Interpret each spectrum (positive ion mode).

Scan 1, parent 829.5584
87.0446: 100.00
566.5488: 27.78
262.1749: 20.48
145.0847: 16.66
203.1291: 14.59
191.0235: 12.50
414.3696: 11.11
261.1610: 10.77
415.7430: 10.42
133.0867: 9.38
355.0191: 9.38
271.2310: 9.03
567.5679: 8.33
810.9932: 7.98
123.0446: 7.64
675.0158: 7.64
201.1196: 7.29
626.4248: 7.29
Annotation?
Fragments with one fitting formula: 133.0867 C6H13O3+, 123.0446 C7H7O2+, 87.0446 C4H7O2+. Retention time: 415 s.

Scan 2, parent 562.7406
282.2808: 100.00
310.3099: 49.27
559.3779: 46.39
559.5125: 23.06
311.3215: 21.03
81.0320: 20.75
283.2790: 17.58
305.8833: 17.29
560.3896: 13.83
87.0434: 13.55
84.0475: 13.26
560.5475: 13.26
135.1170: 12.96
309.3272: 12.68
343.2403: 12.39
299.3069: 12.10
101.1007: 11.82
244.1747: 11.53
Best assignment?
Fragments with one fitting formula: 135.1170 C10H15+, 87.0434 C4H7O2+. Retention time: 534 s.

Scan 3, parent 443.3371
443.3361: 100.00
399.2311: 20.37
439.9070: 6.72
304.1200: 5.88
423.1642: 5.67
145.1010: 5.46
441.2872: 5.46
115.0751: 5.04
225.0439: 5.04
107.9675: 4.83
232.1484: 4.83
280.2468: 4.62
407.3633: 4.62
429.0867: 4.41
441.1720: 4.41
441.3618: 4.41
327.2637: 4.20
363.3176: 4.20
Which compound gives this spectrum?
Fragments with one fitting formula: 145.1010 C11H13+. Retention time: 560 s.

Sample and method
Mass spectrometer: maXis
Study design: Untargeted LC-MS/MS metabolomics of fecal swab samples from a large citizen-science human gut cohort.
Sample metadata: run type: blank
Project: AmericanGut3K dataset
